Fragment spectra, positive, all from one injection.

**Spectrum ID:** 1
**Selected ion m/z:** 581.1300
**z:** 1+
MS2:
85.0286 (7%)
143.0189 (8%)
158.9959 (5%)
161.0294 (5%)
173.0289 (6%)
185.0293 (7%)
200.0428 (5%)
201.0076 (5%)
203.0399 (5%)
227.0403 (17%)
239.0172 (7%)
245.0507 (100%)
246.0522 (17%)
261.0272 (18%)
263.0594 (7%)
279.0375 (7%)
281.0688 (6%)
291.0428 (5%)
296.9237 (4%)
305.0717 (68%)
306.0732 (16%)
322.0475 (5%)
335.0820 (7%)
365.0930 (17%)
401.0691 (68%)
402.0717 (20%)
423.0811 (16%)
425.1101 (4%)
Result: Mass differences fit C6H12O6 to 401.0691. Low-mass fragments fit 85.0286 C4H5O2+. No formula scored well. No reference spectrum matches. RT 19 s.

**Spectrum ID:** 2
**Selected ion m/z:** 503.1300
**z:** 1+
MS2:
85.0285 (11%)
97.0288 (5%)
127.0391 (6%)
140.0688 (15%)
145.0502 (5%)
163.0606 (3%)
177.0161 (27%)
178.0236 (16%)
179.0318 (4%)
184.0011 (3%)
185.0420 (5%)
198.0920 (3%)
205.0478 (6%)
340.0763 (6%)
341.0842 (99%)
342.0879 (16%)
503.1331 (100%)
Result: Low-mass fragments fit 97.0288 C5H5O2+, 85.0285 C4H5O2+. No formula scored well. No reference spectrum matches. RT 25 s.

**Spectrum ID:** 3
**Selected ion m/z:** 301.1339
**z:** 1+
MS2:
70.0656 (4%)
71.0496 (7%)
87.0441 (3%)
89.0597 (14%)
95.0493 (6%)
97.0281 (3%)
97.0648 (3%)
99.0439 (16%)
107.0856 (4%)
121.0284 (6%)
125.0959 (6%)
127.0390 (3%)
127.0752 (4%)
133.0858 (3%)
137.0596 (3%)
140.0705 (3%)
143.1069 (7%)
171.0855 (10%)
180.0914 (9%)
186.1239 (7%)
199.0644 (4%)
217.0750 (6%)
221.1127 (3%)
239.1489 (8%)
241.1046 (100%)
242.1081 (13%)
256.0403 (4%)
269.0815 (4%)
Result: Low-mass fragments fit 89.0597 C4H9O2+, 71.0496 C4H7O+. No formula scored well. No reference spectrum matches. RT 56 s.

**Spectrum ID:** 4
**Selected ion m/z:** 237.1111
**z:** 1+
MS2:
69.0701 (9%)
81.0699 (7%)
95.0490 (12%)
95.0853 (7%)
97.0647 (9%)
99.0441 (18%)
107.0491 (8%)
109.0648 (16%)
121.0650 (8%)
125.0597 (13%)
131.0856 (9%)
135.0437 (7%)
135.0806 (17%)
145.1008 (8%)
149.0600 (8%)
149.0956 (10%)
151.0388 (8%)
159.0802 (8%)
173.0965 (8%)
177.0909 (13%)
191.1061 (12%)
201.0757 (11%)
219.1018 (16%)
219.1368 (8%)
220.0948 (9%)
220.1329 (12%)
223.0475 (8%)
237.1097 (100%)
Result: Ion formula probably C11H18NaO4+. A better scan would help confirm this. RT 86 s.
Fragment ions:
  69.0701: C5H9+
  81.0699: C6H9+
  95.0490: C6H7O+
  95.0853: C7H11+
  97.0647: C6H9O+
  99.0441: C5H7O2+
  107.0491: C7H7O+
  109.0648: C7H9O+
  121.0650: C8H9O+
  125.0597: C7H9O2+
  131.0856: C10H11+
  135.0437: C8H7O2+
  145.1008: C11H13+ (loss of H5NaO4)
  149.0600: C9H9O2+ (loss of C2H9NaO2)
  149.0956: C10H13O+ (loss of CH5NaO3)
  159.0802: C11H11O+ (loss of H7NaO3)
  177.0909: C11H13O2+ (loss of H5NaO2)
  237.1097: precursor

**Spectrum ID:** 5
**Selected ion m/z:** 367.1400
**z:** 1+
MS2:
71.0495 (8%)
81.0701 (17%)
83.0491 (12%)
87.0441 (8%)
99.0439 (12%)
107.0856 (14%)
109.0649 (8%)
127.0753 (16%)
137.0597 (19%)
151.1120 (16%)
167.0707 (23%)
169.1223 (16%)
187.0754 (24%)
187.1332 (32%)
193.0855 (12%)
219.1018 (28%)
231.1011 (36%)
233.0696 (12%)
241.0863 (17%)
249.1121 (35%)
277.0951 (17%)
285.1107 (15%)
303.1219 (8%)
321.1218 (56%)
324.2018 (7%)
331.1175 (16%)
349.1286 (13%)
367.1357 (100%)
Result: Mass differences fit H2O to 349.1286. Candidate ion formulas, none certain: C19H19N4O4+, score 0.65. The first would be C19H18N4O4 as [M+H]+. If C19H19N4O4+: fragment formulas: 349.1286 C19H17N4O3+, 331.1175 C19H15N4O2+, 241.0863 C15H13O3+, 233.0696 C15H9N2O+, 231.1011 C14H15O3+, 219.1018 C13H15O3+, 193.0855 C11H13O3+, 187.0754 C12H11O2+, 167.0707 C9H11O3+, 137.0597 C8H9O2+, 127.0753 C7H11O2+, 109.0649 C7H9O+, 107.0856 C8H11+, 99.0439 C5H7O2+, 87.0441 C4H7O2+, 83.0491 C5H7O+, 81.0701 C6H9+, 71.0495 C4H7O+. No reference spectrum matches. RT 89 s.

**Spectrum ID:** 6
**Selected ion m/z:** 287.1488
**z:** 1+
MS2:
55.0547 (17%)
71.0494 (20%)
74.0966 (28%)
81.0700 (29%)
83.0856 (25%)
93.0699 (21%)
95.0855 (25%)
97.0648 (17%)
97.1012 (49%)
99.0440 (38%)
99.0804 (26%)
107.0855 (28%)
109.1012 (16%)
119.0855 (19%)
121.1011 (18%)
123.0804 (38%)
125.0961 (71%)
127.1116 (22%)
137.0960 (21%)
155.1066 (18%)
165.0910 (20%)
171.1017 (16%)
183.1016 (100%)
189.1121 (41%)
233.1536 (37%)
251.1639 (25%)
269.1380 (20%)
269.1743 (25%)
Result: Ion C14H23O6+, likely [M+H]+ of C14H22O6; structure open. RT 154 s.
Fragment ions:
  55.0547: C4H7+
  71.0494: C4H7O+
  81.0700: C6H9+
  83.0856: C6H11+
  93.0699: C7H9+
  95.0855: C7H11+
  97.0648: C6H9O+
  97.1012: C7H13+
  99.0440: C5H7O2+
  99.0804: C6H11O+
  107.0855: C8H11+
  109.1012: C8H13+
  119.0855: C9H11+
  127.1116: C8H15O+
  137.0960: C9H13O+
  155.1066: C9H15O2+
  165.0910: C10H13O2+
  171.1017: C9H15O3+
  183.1016: C10H15O3+
  189.1121: C9H17O4+ (loss of C5H6O2)
  269.1380: C14H21O5+ (loss of H2O)

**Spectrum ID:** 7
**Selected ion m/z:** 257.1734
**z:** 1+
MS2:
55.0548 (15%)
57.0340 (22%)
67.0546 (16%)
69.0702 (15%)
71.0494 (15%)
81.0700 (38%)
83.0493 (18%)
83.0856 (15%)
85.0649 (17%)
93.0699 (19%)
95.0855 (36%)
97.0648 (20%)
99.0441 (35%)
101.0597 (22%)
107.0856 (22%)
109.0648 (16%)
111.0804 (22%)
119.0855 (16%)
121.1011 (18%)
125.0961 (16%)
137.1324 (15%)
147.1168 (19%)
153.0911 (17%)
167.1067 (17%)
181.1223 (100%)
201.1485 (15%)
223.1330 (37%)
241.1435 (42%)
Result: Ion formula probably C14H25O4+. Another ion of the same compound would help confirm this. RT 162 s.
Fragment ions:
  55.0548: C4H7+
  57.0340: C3H5O+
  67.0546: C5H7+
  69.0702: C5H9+
  71.0494: C4H7O+
  81.0700: C6H9+
  83.0493: C5H7O+
  83.0856: C6H11+
  85.0649: C5H9O+
  93.0699: C7H9+
  95.0855: C7H11+
  97.0648: C6H9O+
  99.0441: C5H7O2+
  101.0597: C5H9O2+
  107.0856: C8H11+
  109.0648: C7H9O+
  111.0804: C7H11O+
  119.0855: C9H11+
  137.1324: C10H17+
  147.1168: C11H15+
  153.0911: C9H13O2+
  167.1067: C10H15O2+ (loss of C4H10O2)
  181.1223: C11H17O2+ (loss of C3H8O2)
  201.1485: C11H21O3+ (loss of C3H4O)
  223.1330: C13H19O3+ (loss of CH6O)
  241.1435: C13H21O4+ (loss of CH4)

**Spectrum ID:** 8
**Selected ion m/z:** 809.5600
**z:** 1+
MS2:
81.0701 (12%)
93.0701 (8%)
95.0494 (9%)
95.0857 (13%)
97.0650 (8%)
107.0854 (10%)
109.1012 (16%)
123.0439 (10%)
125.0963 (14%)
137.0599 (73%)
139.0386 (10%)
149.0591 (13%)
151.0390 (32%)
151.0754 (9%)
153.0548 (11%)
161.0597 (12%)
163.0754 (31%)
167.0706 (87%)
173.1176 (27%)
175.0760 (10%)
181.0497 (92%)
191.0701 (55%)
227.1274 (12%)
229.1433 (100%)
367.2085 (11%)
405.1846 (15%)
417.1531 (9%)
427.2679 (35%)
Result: Ion formula probably C42H81O14+. Another ion of the same compound would help confirm this. RT 169 s.
Fragment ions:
  81.0701: C6H9+
  93.0701: C7H9+
  95.0494: C6H7O+
  95.0857: C7H11+
  97.0650: C6H9O+
  107.0854: C8H11+
  109.1012: C8H13+
  123.0439: C7H7O2+
  137.0599: C8H9O2+
  139.0386: C7H7O3+
  149.0591: C9H9O2+
  151.0390: C8H7O3+
  151.0754: C9H11O2+
  153.0548: C8H9O3+
  161.0597: C10H9O2+
  163.0754: C10H11O2+
  167.0706: C9H11O3+
  173.1176: C9H17O3+
  175.0760: C11H11O2+
  181.0497: C9H9O4+
  191.0701: C11H11O3+
  227.1274: C12H19O4+
  229.1433: C12H21O4+
  427.2679: C23H39O7+

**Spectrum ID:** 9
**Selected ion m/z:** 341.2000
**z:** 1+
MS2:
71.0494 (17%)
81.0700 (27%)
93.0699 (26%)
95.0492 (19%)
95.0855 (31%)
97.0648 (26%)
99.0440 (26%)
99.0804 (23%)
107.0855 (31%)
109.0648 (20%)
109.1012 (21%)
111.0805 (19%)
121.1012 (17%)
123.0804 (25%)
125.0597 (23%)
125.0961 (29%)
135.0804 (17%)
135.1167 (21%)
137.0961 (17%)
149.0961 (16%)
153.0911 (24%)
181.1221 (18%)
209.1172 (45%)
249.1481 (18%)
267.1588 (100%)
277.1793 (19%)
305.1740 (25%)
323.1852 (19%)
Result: Low-mass fragments fit 135.1167 C10H15+, 109.1012 C8H13+, 107.0855 C8H11+, 95.0855 C7H11+, 93.0699 C7H9+, 81.0700 C6H9+. No formula scored well. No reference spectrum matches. RT 182 s.

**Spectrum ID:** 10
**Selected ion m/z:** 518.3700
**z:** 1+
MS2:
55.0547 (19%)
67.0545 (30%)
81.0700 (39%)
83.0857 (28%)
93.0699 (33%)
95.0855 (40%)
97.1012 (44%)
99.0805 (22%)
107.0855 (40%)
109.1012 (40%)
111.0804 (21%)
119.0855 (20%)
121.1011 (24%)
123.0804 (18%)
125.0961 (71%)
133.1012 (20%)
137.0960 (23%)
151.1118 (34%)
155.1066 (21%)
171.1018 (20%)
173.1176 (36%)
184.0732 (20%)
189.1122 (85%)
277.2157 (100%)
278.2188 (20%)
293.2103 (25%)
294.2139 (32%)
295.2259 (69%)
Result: Low-mass fragments fit 119.0855 C9H11+, 109.1012 C8H13+, 107.0855 C8H11+, 97.1012 C7H13+, 95.0855 C7H11+, 93.0699 C7H9+, 83.0857 C6H11+, 81.0700 C6H9+, 67.0545 C5H7+, 55.0547 C4H7+. Candidate ion formulas, none certain: C27H52NO8+, score 0.17. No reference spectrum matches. RT 222 s.

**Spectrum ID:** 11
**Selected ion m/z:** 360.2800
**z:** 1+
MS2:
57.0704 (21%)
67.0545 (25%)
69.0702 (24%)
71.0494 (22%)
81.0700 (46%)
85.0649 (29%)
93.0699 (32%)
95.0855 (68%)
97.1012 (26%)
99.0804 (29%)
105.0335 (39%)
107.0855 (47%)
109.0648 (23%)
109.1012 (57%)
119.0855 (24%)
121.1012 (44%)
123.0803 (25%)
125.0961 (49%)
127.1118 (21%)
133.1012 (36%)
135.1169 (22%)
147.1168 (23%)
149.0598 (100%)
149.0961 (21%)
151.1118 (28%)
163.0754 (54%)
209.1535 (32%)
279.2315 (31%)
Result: Low-mass fragments fit 147.1168 C11H15+, 135.1169 C10H15+, 119.0855 C9H11+, 109.1012 C8H13+, 107.0855 C8H11+, 97.1012 C7H13+, 95.0855 C7H11+, 93.0699 C7H9+, 81.0700 C6H9+, 69.0702 C5H9+, 67.0545 C5H7+, 57.0704 C4H9+. No formula scored well. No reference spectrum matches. RT 231 s.

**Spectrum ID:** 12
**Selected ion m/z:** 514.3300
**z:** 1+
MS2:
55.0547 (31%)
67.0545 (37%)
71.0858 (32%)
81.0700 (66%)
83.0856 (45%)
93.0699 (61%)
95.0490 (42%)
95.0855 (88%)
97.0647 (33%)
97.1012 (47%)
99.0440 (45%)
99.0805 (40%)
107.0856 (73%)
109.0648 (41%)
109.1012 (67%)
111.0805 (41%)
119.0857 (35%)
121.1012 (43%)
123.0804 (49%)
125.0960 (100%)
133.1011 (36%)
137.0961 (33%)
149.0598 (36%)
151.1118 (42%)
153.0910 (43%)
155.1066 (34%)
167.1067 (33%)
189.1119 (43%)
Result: Low-mass fragments fit 119.0857 C9H11+, 109.1012 C8H13+, 107.0856 C8H11+, 97.1012 C7H13+, 95.0855 C7H11+, 93.0699 C7H9+, 83.0856 C6H11+, 81.0700 C6H9+, 71.0858 C5H11+, 67.0545 C5H7+, 55.0547 C4H7+. Candidate ion formulas, none certain: C27H49NO6P+, score 0.32; C34H44NO3+, score 0.17. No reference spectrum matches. RT 238 s.

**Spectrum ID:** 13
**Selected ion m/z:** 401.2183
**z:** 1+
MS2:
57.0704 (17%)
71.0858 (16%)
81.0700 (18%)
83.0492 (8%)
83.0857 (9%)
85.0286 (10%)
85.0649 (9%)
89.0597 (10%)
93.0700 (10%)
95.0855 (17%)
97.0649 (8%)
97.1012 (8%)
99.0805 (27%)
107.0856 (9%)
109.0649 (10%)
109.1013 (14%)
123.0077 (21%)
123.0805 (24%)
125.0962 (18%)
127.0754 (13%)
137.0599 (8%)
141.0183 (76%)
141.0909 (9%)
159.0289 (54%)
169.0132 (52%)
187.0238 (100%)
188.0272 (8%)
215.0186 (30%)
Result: Ion C20H33O8+, likely [M+H]+ of C20H32O8; structure open. Class: Carboxylic acids and derivatives. A better scan would help confirm this. RT 261 s.
Fragment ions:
  57.0704: C4H9+
  71.0858: C5H11+
  81.0700: C6H9+
  83.0492: C5H7O+
  83.0857: C6H11+
  85.0286: C4H5O2+
  85.0649: C5H9O+
  89.0597: C4H9O2+
  93.0700: C7H9+
  95.0855: C7H11+
  97.0649: C6H9O+
  97.1012: C7H13+
  99.0805: C6H11O+
  107.0856: C8H11+
  109.0649: C7H9O+
  109.1013: C8H13+
  127.0754: C7H11O2+
  137.0599: C8H9O2+
  141.0183: C6H5O4+
  141.0909: C8H13O2+
  159.0289: C6H7O5+
  169.0132: C7H5O5+
  187.0238: C7H7O6+
  215.0186: C8H7O7+

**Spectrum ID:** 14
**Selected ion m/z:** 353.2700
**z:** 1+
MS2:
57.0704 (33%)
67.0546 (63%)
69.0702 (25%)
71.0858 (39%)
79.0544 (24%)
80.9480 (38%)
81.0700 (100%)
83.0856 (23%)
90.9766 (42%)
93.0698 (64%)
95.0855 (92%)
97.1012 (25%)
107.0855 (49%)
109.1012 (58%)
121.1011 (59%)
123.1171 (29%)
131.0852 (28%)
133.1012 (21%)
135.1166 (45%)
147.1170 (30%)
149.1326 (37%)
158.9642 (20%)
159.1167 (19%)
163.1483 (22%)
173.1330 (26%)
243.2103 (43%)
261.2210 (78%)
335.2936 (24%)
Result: A weak lead: MG 18:3, C21H36O4, [M+H]+. RT 303 s.
Fragment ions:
  57.0704: C4H9+
  67.0546: C5H7+
  69.0702: C5H9+
  71.0858: C5H11+
  79.0544: C6H7+
  81.0700: C6H9+
  83.0856: C6H11+
  93.0698: C7H9+
  95.0855: C7H11+
  97.1012: C7H13+
  107.0855: C8H11+
  109.1012: C8H13+
  123.1171: C9H15+
  131.0852: C10H11+
  135.1166: C10H15+
  147.1170: C11H15+
  149.1326: C11H17+
  159.1167: C12H15+
  163.1483: C12H19+
  173.1330: C13H17+
  243.2103: C18H27+
  261.2210: C18H29O+ (loss of C3H8O3)

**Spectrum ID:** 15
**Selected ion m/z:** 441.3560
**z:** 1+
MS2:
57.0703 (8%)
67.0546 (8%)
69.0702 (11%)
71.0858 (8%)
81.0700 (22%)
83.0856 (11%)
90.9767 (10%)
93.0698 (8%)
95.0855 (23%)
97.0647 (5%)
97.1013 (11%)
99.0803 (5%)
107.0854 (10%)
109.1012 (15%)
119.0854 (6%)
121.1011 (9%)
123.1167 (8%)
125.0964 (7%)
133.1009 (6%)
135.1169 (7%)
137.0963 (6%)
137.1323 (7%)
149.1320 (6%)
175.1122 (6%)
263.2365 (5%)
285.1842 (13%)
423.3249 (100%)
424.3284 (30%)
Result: Candidate ion formulas, none certain: C27H45N4O+, score 0.50; C25H46N4NaO+, score 0.10. The first would be C27H44N4O as [M+H]+. If C27H45N4O+: assigned ions: 263.2365 C18H31O+, 175.1122 C12H15O+, 149.1320 C11H17+, 137.1323 C10H17+, 137.0963 C9H13O+, 135.1169 C10H15+, 123.1167 C9H15+, 119.0854 C9H11+, 109.1012 C8H13+, 107.0854 C8H11+, 99.0803 C6H11O+, 97.1013 C7H13+, 97.0647 C6H9O+, 95.0855 C7H11+, 93.0698 C7H9+, 83.0856 C6H11+, 81.0700 C6H9+, 71.0858 C5H11+, 69.0702 C5H9+, 67.0546 C5H7+, 57.0703 C4H9+. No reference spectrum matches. RT 306 s.

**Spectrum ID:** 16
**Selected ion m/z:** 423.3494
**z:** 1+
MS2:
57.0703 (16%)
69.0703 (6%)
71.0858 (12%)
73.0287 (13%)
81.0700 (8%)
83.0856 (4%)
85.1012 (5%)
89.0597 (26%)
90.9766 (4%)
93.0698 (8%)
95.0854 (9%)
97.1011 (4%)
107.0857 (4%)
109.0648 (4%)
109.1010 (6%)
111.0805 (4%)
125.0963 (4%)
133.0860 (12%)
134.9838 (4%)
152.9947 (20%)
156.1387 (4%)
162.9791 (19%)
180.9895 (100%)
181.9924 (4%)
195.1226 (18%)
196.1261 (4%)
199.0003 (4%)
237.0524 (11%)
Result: Low-mass fragments fit 109.1010 C8H13+, 95.0854 C7H11+, 93.0698 C7H9+, 89.0597 C4H9O2+, 85.1012 C6H13+, 81.0700 C6H9+, 73.0287 C3H5O2+, 71.0858 C5H11+, 69.0703 C5H9+, 57.0703 C4H9+. No formula scored well. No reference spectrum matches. RT 306 s.

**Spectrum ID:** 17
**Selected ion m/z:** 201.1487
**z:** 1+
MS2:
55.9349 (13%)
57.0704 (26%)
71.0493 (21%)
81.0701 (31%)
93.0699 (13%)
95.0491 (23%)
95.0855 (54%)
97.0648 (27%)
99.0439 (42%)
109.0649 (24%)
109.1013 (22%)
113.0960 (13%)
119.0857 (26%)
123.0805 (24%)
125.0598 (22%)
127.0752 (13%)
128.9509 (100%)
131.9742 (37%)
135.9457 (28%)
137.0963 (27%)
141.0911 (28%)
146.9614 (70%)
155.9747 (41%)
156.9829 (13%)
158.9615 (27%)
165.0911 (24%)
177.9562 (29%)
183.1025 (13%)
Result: Ion formula probably C11H21O3+. Some main peaks are unassigned, so the spectrum may be mixed. RT 499 s.

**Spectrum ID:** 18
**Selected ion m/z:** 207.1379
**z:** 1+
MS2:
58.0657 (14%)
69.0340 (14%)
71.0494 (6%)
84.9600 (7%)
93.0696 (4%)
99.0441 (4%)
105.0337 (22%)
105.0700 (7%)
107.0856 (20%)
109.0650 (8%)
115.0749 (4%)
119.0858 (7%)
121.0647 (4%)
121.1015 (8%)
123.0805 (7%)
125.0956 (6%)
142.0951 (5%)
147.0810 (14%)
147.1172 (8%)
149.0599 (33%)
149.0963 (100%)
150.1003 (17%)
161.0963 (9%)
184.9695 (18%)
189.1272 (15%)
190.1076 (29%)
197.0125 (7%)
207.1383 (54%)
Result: Ion C13H19O2+, likely [M+H]+ of C13H18O2; structure open. RT 540 s.
Fragment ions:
  69.0340: C4H5O+
  71.0494: C4H7O+
  93.0696: C7H9+
  99.0441: C5H7O2+
  105.0337: C7H5O+
  105.0700: C8H9+
  107.0856: C8H11+
  109.0650: C7H9O+ (loss of C6H10O)
  115.0749: C6H11O2+ (loss of C7H8)
  119.0858: C9H11+ (loss of C4H8O2)
  121.0647: C8H9O+ (loss of C5H10O)
  147.0810: C10H11O+ (loss of C3H8O)
  147.1172: C11H15+ (loss of C2H4O2)
  149.0599: C9H9O2+ (loss of C4H10)
  149.0963: C10H13O+ (loss of C3H6O)
  161.0963: C11H13O+ (loss of C2H6O)
  189.1272: C13H17O+ (loss of H2O)
  207.1383: precursor

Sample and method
Organism or sample type: Homo sapiens
Instrument: Q Exactive
This injection: method: C18 reverse phase, positive ESI, Q Exactive; time: day 6; extract: ethanol-water (9:1); material: oral cavity swab
Repository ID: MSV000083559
